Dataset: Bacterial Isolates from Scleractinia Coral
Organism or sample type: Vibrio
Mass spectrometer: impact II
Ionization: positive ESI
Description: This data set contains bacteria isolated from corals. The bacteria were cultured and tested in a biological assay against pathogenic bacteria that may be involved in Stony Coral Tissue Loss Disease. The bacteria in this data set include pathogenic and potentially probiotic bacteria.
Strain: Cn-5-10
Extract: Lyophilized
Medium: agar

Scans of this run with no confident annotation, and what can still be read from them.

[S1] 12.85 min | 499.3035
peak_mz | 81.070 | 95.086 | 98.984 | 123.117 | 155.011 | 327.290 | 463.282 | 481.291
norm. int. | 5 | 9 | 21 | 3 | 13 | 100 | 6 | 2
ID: A weak lead: LPG 17:0, C23H47O9P, [M+H]+.
Assigned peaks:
- m/z 81.070 C6H9+
- m/z 95.086 C7H11+
- m/z 98.984 H4O4P+
- m/z 155.011 C3H8O5P+
- m/z 327.290 C20H39O3+
- m/z 463.282 C23H44O7P+ (loss of 2 H2O)

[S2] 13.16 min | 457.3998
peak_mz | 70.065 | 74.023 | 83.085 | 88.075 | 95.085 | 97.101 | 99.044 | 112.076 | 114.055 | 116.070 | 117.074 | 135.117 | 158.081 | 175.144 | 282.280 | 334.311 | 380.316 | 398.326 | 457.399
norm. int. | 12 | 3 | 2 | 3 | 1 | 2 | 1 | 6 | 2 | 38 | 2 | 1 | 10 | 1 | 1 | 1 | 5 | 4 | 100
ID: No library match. Tentative formulas, best first: C26H53N2O4+ (93% of fragment height). Top candidate: [M+H]+ of C26H52N2O4. Assuming C26H53N2O4+: peaks explained: 398.326 C23H44NO4+, 380.316 C23H42NO3+, 158.081 C7H12NO3+, 116.070 C5H10NO2+, 114.055 C5H8NO2+, 112.076 C6H10NO+, 97.101 C7H13+, 88.075 C4H10NO+, 83.085 C6H11+, 74.023 C2H4NO2+, 70.065 C4H8N+. Mass differences fit C3H9N to 398.326.

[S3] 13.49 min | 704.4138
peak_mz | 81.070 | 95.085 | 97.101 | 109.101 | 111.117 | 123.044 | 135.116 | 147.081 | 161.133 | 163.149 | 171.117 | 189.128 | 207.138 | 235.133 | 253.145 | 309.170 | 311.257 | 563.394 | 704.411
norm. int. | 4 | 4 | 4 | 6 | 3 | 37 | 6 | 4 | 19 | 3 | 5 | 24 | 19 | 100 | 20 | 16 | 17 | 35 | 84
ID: Tentative composition C35H63NO11P+.
Assigned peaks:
- m/z 81.070 C6H9+
- m/z 95.085 C7H11+
- m/z 97.101 C7H13+
- m/z 109.101 C8H13+
- m/z 123.044 C7H7O2+
- m/z 135.116 C10H15+
- m/z 147.081 C10H11O+
- m/z 161.133 C12H17+
- m/z 171.117 C13H15+
- m/z 189.128 C13H17O+
- m/z 207.138 C13H19O2+
- m/z 235.133 C14H19O3+
- m/z 309.170 C17H25O5+
- m/z 311.257 C19H35O3+
- m/z 563.394 C33H55O7+
- m/z 704.411 C35H63NO11P+ (precursor)

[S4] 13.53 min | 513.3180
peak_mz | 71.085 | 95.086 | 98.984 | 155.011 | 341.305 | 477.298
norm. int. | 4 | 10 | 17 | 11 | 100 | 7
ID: A weak lead: LPG 18:0, C24H49O9P, [M+H]+.
Assigned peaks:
- m/z 95.086 C7H11+
- m/z 98.984 H4O4P+
- m/z 155.011 C3H8O5P+
- m/z 341.305 C21H41O3+
- m/z 477.298 C24H46O7P+ (loss of 2 H2O)

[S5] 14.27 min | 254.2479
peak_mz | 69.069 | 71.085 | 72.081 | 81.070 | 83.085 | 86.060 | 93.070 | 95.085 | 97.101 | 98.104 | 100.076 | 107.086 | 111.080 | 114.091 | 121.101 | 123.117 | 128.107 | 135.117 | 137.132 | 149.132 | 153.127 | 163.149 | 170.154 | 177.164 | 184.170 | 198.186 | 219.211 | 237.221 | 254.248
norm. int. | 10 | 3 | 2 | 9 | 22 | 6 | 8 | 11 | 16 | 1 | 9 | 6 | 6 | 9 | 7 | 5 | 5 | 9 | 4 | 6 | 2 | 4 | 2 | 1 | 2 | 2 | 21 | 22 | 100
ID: C16H32NO+; most likely C16H31NO as [M+H]+. No structure assigned.
Assigned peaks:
- m/z 69.069 C5H9+
- m/z 71.085 C5H11+
- m/z 72.081 C4H10N+
- m/z 81.070 C6H9+
- m/z 83.085 C6H11+
- m/z 86.060 C4H8NO+
- m/z 93.070 C7H9+
- m/z 95.085 C7H11+
- m/z 97.101 C7H13+
- m/z 100.076 C5H10NO+
- m/z 107.086 C8H11+
- m/z 111.080 C7H11O+
- m/z 114.091 C6H12NO+
- m/z 121.101 C9H13+
- m/z 123.117 C9H15+
- m/z 128.107 C7H14NO+
- m/z 135.117 C10H15+
- m/z 137.132 C10H17+
- m/z 153.127 C10H17O+
- m/z 170.154 C10H20NO+ (loss of C6H12)
- m/z 177.164 C13H21+ (loss of C3H11NO)
- m/z 184.170 C11H22NO+ (loss of C5H10)
- m/z 198.186 C12H24NO+ (loss of C4H8)
- m/z 219.211 C16H27+ (loss of H2O + NH3)
- m/z 237.221 C16H29O+ (loss of NH3)
- m/z 254.248 C16H32NO+ (precursor)

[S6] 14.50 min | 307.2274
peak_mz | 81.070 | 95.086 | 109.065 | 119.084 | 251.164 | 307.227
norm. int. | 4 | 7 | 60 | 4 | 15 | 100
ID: Tentative composition C19H31O3+.
Assigned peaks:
- m/z 81.070 C6H9+
- m/z 95.086 C7H11+
- m/z 109.065 C7H9O+
- m/z 251.164 C15H23O3+ (loss of C4H8)
- m/z 307.227 C19H31O3+ (precursor)

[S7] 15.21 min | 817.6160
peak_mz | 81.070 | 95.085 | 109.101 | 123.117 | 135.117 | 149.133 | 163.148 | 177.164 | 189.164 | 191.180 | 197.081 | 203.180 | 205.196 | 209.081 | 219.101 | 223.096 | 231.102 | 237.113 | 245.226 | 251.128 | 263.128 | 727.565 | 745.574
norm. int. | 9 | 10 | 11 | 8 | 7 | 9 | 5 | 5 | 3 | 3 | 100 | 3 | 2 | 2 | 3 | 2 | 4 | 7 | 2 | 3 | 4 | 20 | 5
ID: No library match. No confident formula. Fragments with one fitting formula: 163.148 C12H19+, 149.133 C11H17+, 135.117 C10H15+, 123.117 C9H15+, 109.101 C8H13+, 95.085 C7H11+, 81.070 C6H9+.

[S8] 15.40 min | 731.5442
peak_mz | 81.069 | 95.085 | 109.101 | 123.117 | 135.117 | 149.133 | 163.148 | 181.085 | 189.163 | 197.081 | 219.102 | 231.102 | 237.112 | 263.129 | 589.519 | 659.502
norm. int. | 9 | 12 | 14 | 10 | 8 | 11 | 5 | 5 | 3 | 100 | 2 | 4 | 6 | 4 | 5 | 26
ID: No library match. Tentative formulas, best first: C44H75O8+ (96% of fragment height); C38H76N4O7P+ (100% of fragment height). Top candidate: [M+H]+ of C44H74O8. Assuming C44H75O8+: fragments: 659.502 C44H67O4+, 589.519 C38H69O4+, 237.112 C13H17O4+, 231.102 C14H15O3+, 197.081 C10H13O4+, 181.085 C10H13O3+, 163.148 C12H19+, 149.133 C11H17+, 135.117 C10H15+, 123.117 C9H15+, 109.101 C8H13+, 95.085 C7H11+, 81.069 C6H9+.

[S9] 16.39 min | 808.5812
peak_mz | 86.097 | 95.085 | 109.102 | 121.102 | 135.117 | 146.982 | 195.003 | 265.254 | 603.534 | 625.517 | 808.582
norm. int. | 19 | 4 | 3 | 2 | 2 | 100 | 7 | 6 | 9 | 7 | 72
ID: C44H84NNaO8P+; most likely C44H84NO8P as [M+Na]+. No structure assigned.
Assigned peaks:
- m/z 86.097 C5H12N+
- m/z 146.982 C2H5NaO4P+
- m/z 195.003 C3H9NaO6P+
- m/z 265.254 C18H33O+
- m/z 808.582 C44H84NNaO8P+ (precursor)

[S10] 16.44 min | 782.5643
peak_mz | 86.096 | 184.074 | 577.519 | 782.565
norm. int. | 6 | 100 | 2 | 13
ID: Tentative composition C42H82NNaO8P+. This ion alone may not settle the call.
Assigned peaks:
- m/z 86.096 C5H12N+
- m/z 782.565 C42H82NNaO8P+ (precursor)

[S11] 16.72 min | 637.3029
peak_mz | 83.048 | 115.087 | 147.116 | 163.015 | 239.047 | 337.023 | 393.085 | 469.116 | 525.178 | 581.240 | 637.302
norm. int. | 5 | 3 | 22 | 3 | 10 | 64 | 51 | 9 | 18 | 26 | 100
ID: [M+H]+ of C33H50O8P2; best candidate, uncertain: CC(C)(C)c1ccc(OP2(=O)OCC3(CO2)COP(=O)(Oc2ccc(C(C)(C)C)cc2C(C)(C)C)OC3)c(C(C)(C)C)c1.
Assigned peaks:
- m/z 83.048 C5H7O+
- m/z 147.116 C11H15+
- m/z 163.015 C5H8O4P+
- m/z 239.047 C11H12O4P+
- m/z 337.023 C11H15O8P2+
- m/z 393.085 C15H23O8P2+
- m/z 469.116 C21H27O8P2+
- m/z 525.178 C25H35O8P2+
- m/z 637.302 C33H51O8P2+ (precursor)
Chance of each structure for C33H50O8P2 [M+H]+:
- CC(C)(C)c1ccc(OP2(=O)OCC3(CO2)COP(=O)(Oc2ccc(C(C)(C)C)cc2C(C)(C)C)OC3)c(C(C)(C)C)c1 0.64
- other 0.36

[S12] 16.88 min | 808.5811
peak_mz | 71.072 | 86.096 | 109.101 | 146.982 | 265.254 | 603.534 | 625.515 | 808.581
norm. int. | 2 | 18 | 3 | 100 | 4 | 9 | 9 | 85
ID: C44H84NNaO8P+; most likely C44H84NO8P as [M+Na]+. No structure assigned.
Assigned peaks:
- m/z 86.096 C5H12N+
- m/z 146.982 C2H5NaO4P+
- m/z 265.254 C18H33O+
- m/z 808.581 C44H84NNaO8P+ (precursor)

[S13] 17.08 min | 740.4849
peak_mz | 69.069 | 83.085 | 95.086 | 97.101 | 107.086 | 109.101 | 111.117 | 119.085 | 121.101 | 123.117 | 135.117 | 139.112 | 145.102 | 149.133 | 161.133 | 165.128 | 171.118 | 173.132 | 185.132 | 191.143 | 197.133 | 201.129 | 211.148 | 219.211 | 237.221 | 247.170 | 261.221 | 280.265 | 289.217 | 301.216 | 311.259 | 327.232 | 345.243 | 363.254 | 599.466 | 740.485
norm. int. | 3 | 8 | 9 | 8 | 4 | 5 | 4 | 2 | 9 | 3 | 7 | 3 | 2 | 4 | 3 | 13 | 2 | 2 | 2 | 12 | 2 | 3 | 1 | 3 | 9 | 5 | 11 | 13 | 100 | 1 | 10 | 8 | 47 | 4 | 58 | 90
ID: Tentative composition C40H71NO9P+.
Assigned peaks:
- m/z 83.085 C6H11+
- m/z 95.086 C7H11+
- m/z 97.101 C7H13+
- m/z 109.101 C8H13+
- m/z 121.101 C9H13+
- m/z 135.117 C10H15+
- m/z 165.128 C11H17O+
- m/z 191.143 C13H19O+
- m/z 237.221 C16H29O+
- m/z 247.170 C16H23O2+
- m/z 261.221 C18H29O+
- m/z 280.265 C18H34NO+
- m/z 289.217 C19H29O2+
- m/z 311.259 C19H35O3+
- m/z 327.232 C22H31O2+
- m/z 345.243 C22H33O3+
- m/z 363.254 C22H35O4+
- m/z 599.466 C38H63O5+
- m/z 740.485 C40H71NO9P+ (precursor)

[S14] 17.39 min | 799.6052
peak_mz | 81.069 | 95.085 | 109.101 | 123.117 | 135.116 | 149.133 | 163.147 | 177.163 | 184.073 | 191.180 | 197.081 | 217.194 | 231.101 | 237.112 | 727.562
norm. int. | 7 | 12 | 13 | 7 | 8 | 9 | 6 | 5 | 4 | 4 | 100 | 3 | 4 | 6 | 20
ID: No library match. No confident formula. Fragments with one fitting formula: 149.133 C11H17+, 135.116 C10H15+, 123.117 C9H15+, 109.101 C8H13+, 95.085 C7H11+, 81.069 C6H9+.

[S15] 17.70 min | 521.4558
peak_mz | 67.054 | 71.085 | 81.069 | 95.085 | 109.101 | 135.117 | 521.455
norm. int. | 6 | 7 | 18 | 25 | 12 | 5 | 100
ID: The ion is C33H61O4+. A better scan would help confirm this.
Assigned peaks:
- m/z 67.054 C5H7+
- m/z 71.085 C5H11+
- m/z 81.069 C6H9+
- m/z 95.085 C7H11+
- m/z 109.101 C8H13+
- m/z 135.117 C10H15+
- m/z 521.455 C33H61O4+ (precursor)

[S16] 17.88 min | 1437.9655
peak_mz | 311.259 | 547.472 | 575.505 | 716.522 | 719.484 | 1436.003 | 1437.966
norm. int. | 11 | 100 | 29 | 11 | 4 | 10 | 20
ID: The ion is C76H143O20P2+. This ion alone may not settle the call. Some main peaks are unassigned, so the spectrum may be mixed.
